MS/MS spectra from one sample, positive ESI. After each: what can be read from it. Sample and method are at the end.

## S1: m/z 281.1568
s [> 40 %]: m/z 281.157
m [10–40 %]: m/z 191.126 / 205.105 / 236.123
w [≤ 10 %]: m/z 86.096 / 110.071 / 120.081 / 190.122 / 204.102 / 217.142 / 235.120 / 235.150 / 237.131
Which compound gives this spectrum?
Tentative composition C15H22NO4+. What was isolated is the M+1 isotope of that ion. Retention 1.2 min.

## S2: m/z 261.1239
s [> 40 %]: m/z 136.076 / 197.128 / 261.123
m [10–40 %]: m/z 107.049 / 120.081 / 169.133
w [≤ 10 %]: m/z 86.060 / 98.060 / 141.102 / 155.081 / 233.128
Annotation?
C14H17N2O3+; most likely C14H16N2O3 as [M+H]+. No structure assigned. Retention 1.3 min.

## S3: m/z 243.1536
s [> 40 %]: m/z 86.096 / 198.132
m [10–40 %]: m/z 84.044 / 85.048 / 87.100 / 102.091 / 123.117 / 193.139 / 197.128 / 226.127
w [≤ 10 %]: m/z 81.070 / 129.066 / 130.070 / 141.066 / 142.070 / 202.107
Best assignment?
Tentative composition C11H20N3O3+. What was isolated is the M+1 isotope of that ion. Retention 1.3 min.

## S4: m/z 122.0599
s [> 40 %]: m/z 79.018 [C5H3O+ loss of C2H5N] / 88.023 / 105.033 [C7H5O+ loss of NH3] / 122.060 [C7H8NO+ (precursor)]
m [10–40 %]: m/z 79.054 [C6H7+ loss of HNCO] / 94.065 [C6H8N+ loss of CO]
What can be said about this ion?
Tentatively Benzamide, NC(=O)c1ccccc1 (C7H7NO, [M+H]+). Confidence 0.51. Retention 1.1 min.
Possible structures for C7H7NO [M+H]+ (probability): 51% Benzamide, NC(=O)c1ccccc1 | 6% 4-azatricyclo[3.3.0.02,8]oct-6-en-3-one, O=C1NC2C=CC3C1C23 | 4% 2-methylidene-6-azabicyclo[3.2.0]hept-3-en-7-one, C=C1C=CC2NC(=O)C12 (in silico) | 39% other

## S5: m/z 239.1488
s [> 40 %]: m/z 89.060 [C4H9O2+ (piece *CCOCCO)] / 133.086 [C6H13O3+ (piece *CCOCCOCCO)]
m [10–40 %]: m/z 239.148 [C10H23O6+ (precursor)]
w [≤ 10 %]: m/z 177.113 [C8H17O4+ (piece *CCOCCOCCOCCO)]
What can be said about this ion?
Likely pentaethylene glycol, OCCOCCOCCOCCOCCO (C10H22O6, [M+H]+). Class: Organooxygen compounds. Confidence 0.90. Retention 0.9 min.
Possible structures for C10H22O6 [M+H]+ (probability): 90% pentaethylene glycol, OCCOCCOCCOCCOCCO | 10% other

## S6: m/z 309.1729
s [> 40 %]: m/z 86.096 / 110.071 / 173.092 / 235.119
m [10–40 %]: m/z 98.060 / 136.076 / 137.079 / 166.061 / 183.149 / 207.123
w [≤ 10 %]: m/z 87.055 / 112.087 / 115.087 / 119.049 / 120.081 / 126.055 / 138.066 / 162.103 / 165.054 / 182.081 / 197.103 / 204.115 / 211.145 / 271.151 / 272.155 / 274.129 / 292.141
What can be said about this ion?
Small ions: 138.066 C6H8N3O+, 136.076 C8H10NO+, 120.081 C8H10N+, 115.087 C5H11N2O+, 110.071 C5H8N3+, 98.060 C5H8NO+, 86.096 C5H12N+. Formula: undetermined. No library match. Retention 1.0 min.

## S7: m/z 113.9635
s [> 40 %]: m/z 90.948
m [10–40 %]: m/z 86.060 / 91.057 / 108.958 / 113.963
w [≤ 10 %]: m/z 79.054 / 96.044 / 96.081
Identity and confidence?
Formula: undetermined. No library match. Retention 1.2 min.

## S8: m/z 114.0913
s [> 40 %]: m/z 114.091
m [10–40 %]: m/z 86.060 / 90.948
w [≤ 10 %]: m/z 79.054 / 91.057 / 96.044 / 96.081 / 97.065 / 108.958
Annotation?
Composition C6H12NO+; not identified further. Retention 1.1 min.

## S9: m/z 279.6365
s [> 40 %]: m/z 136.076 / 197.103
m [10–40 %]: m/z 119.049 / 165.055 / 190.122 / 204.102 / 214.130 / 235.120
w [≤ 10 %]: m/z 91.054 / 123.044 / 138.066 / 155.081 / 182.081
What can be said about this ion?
Formula: undetermined. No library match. Retention 1.0 min.

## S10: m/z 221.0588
s [> 40 %]: m/z 221.059 [C10H10ClN4+ (precursor)]
m [10–40 %]: m/z 185.082 [C10H9N4+ loss of HCl] / 186.090 [C10H10N4+•]
w [≤ 10 %]: m/z 108.068
What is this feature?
C10H10ClN4+; most likely C10H9ClN4 as [M+H]+. No structure assigned. Confidence 0.77. Retention 0.8 min.
Possible structures for C10H9ClN4 [M+H]+ (probability): 22% 4-N-(6-chloropyridazin-3-yl)benzene-1,4-diamine, Nc1ccc(Nc2ccc(Cl)nn2)cc1 | 3% Nc1ccc(Nc2nccc(Cl)n2)cc1 (in silico) | 75% other

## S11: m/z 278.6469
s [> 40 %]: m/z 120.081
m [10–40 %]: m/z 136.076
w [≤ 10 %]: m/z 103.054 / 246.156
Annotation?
Formula: undetermined. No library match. Retention 1.1 min.

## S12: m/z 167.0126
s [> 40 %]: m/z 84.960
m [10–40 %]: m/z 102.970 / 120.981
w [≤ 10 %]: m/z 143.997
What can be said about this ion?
Reads as inorganic or metal-containing ion. Confidence 0.80. Retention 1.1 min.

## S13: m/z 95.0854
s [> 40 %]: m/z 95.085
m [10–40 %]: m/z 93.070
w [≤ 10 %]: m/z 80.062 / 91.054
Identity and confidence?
Composition C7H11+; not identified further. Retention 1.3 min.

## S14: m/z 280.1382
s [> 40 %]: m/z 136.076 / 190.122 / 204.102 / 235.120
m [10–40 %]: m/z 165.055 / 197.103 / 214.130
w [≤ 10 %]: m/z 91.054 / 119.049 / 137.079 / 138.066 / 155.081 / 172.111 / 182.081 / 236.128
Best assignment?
Tentative composition C11H22NO7+. Another ion of the same compound would help confirm this. Retention 1.0 min.

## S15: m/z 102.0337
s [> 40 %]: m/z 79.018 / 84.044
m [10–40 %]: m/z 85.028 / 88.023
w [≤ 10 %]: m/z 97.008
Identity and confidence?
Formula: undetermined. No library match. Retention 1.1 min.

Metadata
Sample origin: Homo sapiens
Mass spectrometer: Q Exactive
Study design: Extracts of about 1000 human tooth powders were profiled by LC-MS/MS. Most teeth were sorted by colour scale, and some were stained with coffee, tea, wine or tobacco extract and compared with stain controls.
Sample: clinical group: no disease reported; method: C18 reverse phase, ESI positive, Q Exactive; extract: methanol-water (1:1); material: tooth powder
Project: phase2 1000 teeth
